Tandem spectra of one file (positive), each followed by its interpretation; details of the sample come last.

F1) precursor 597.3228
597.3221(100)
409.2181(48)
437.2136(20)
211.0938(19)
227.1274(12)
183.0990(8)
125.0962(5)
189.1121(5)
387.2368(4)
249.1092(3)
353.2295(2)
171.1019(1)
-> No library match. No confident formula. Fragments with one fitting formula: 125.0962 C8H13O+. Retention 4.7 min.

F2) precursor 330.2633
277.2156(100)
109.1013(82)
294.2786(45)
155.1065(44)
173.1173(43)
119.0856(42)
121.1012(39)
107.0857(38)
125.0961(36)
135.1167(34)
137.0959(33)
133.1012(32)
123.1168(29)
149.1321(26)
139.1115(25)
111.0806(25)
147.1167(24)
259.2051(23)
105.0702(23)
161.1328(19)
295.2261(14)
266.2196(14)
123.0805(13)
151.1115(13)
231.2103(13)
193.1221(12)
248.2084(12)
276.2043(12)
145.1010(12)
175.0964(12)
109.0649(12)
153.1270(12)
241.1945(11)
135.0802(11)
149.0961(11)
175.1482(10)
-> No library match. No confident formula. Fragments with one fitting formula: 173.1173 C9H17O3+, 155.1065 C9H15O2+, 139.1115 C9H15O+, 125.0961 C8H13O+, 123.1168 C9H15+, 123.0805 C8H11O+, 119.0856 C9H11+, 111.0806 C7H11O+, 109.1013 C8H13+, 109.0649 C7H9O+, 107.0857 C8H11+, 105.0702 C8H9+. Retention 4.6 min.

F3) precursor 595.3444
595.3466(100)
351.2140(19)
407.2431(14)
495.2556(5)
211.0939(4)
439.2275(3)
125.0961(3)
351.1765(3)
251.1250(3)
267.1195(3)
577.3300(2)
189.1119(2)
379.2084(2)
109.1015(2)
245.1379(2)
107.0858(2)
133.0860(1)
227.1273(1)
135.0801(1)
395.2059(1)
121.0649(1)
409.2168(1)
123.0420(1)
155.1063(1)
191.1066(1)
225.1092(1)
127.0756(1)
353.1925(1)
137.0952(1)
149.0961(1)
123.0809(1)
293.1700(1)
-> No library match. No confident formula. Fragments with one fitting formula: 133.0860 C6H13O3+, 125.0961 C8H13O+, 109.1015 C8H13+, 107.0858 C8H11+. Retention 4.6 min.

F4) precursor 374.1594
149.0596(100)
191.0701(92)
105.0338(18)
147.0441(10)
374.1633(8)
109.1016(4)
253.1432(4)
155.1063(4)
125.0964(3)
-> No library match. No confident formula. Retention 4.6 min.

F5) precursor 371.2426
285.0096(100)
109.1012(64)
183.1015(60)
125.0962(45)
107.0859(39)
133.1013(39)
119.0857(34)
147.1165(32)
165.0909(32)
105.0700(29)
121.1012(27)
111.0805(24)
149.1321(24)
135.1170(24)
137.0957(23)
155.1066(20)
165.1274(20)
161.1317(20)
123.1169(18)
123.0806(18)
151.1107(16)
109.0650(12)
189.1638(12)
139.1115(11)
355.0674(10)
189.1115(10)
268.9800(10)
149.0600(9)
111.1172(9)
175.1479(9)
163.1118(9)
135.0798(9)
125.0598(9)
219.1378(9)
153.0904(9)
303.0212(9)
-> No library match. No confident formula. Fragments with one fitting formula: 165.1274 C11H17O+, 163.1118 C11H15O+, 161.1317 C12H17+, 155.1066 C9H15O2+, 149.1321 C11H17+, 147.1165 C11H15+, 139.1115 C9H15O+, 135.1170 C10H15+, 133.1013 C10H13+, 125.0962 C8H13O+, 125.0598 C7H9O2+, 123.1169 C9H15+, 123.0806 C8H11O+, 119.0857 C9H11+, 111.1172 C8H15+, 111.0805 C7H11O+, 109.1012 C8H13+, 109.0650 C7H9O+, 107.0859 C8H11+, 105.0700 C8H9+. Retention 4.7 min.

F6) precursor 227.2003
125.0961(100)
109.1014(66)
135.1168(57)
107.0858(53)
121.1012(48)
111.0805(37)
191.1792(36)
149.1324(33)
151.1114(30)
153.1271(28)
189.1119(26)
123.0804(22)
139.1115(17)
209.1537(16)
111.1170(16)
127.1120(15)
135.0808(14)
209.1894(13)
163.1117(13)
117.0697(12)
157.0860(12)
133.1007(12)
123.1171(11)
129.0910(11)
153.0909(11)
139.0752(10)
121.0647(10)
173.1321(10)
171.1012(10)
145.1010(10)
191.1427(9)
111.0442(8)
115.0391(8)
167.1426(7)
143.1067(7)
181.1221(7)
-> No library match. No confident formula. Fragments with one fitting formula: 153.1271 C10H17O+, 143.1067 C8H15O2+, 139.1115 C9H15O+, 129.0910 C7H13O2+, 127.1120 C8H15O+, 125.0961 C8H13O+, 123.1171 C9H15+, 111.1170 C8H15+, 111.0805 C7H11O+, 109.1014 C8H13+. Retention 4.6 min.

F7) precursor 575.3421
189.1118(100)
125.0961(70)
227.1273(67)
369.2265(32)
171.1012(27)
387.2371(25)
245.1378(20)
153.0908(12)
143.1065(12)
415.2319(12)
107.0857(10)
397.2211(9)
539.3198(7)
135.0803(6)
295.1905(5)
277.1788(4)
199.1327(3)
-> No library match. No confident formula. Fragments with one fitting formula: 143.1065 C8H15O2+, 135.0803 C9H11O+, 125.0961 C8H13O+, 107.0857 C8H11+. Retention 4.7 min.

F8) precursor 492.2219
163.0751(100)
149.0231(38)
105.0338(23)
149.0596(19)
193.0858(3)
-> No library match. No confident formula. Retention 4.6 min.

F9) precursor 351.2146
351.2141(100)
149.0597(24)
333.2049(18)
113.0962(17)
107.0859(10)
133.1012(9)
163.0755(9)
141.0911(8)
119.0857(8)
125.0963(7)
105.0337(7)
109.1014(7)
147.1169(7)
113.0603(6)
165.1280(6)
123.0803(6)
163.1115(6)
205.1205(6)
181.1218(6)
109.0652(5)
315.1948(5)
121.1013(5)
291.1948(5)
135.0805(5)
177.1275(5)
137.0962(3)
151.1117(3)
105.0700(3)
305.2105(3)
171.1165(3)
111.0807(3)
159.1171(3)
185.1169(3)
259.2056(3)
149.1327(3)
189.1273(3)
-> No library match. No confident formula. Fragments with one fitting formula: 171.1165 C13H15+, 165.1280 C11H17O+, 163.1115 C11H15O+, 159.1171 C12H15+, 151.1117 C10H15O+, 149.1327 C11H17+, 147.1169 C11H15+, 141.0911 C8H13O2+, 137.0962 C9H13O+, 135.0805 C9H11O+, 133.1012 C10H13+, 125.0963 C8H13O+, 123.0803 C8H11O+, 119.0857 C9H11+, 113.0962 C7H13O+, 113.0603 C6H9O2+, 111.0807 C7H11O+, 109.1014 C8H13+, 109.0652 C7H9O+, 107.0859 C8H11+, 105.0700 C8H9+. Retention 4.7 min.

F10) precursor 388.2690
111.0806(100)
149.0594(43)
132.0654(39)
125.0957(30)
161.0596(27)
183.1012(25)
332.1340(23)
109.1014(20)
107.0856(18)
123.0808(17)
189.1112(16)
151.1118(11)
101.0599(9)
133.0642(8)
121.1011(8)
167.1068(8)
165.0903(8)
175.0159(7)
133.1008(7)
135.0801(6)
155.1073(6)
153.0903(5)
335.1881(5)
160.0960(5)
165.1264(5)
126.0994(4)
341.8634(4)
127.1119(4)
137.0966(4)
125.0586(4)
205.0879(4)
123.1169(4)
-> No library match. No confident formula. Fragments with one fitting formula: 151.1118 C10H15O+, 133.1008 C10H13+, 132.0654 C5H10NO3+, 123.0808 C8H11O+, 111.0806 C7H11O+, 109.1014 C8H13+, 107.0856 C8H11+, 101.0599 C5H9O2+. Retention 4.7 min.

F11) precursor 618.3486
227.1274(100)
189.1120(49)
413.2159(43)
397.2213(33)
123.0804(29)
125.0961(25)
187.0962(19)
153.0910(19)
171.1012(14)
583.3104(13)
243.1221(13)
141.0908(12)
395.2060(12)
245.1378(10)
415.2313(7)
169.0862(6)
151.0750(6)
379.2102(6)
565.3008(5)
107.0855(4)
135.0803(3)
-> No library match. No confident formula. Fragments with one fitting formula: 169.0862 C9H13O3+, 141.0908 C8H13O2+, 125.0961 C8H13O+, 123.0804 C8H11O+. Retention 4.7 min.

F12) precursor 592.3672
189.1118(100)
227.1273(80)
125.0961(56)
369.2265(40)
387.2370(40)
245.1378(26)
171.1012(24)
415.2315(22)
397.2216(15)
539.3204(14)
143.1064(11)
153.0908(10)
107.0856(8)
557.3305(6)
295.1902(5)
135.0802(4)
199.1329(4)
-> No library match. No confident formula. Fragments with one fitting formula: 143.1064 C8H15O2+, 125.0961 C8H13O+, 107.0856 C8H11+. Retention 4.7 min.

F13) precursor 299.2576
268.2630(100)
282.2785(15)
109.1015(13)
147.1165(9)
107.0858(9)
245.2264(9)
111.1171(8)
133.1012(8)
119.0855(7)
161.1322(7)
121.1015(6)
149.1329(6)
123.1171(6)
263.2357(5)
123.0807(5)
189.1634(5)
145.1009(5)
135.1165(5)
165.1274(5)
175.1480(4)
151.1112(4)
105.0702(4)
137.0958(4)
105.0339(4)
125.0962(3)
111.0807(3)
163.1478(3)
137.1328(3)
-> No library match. No confident formula. Fragments with one fitting formula: 123.1171 C9H15+, 111.1171 C8H15+, 109.1015 C8H13+. Retention 4.6 min.

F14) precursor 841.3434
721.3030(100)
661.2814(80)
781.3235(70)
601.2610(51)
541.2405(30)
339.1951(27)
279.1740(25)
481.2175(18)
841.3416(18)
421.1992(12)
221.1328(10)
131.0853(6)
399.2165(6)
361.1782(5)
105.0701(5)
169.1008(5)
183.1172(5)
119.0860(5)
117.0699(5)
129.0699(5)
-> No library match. No confident formula. Fragments with one fitting formula: 169.1008 C13H13+, 131.0853 C10H11+, 105.0701 C8H9+. Retention 4.6 min.

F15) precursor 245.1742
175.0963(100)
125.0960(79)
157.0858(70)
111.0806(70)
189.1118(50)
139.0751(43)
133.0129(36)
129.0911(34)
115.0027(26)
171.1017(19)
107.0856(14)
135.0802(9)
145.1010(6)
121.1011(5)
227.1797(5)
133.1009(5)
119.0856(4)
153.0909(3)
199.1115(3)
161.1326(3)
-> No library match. No confident formula. Fragments with one fitting formula: 171.1017 C9H15O3+, 157.0858 C8H13O3+, 129.0911 C7H13O2+, 125.0960 C8H13O+, 111.0806 C7H11O+. Retention 4.7 min.

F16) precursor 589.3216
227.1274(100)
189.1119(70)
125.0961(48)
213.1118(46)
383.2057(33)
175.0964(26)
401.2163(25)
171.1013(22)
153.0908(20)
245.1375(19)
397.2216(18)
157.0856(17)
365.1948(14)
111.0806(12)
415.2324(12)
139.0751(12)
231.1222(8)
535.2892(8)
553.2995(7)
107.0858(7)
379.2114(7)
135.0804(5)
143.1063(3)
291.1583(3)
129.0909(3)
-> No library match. No confident formula. Fragments with one fitting formula: 171.1013 C9H15O3+, 157.0856 C8H13O3+, 135.0804 C9H11O+, 125.0961 C8H13O+, 111.0806 C7H11O+, 107.0858 C8H11+. Retention 4.6 min.

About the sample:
Organisms in the study include: Homo sapiens, Felis catus
Instrument: qExactive
Preparation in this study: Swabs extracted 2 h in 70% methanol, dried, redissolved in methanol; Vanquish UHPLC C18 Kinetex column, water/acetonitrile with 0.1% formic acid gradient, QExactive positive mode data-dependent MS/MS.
Extract: 70% methanol swab extract
Method: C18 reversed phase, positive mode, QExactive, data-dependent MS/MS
Dataset: Fermentation Festival Samples GNPS
Tags: Fermentation
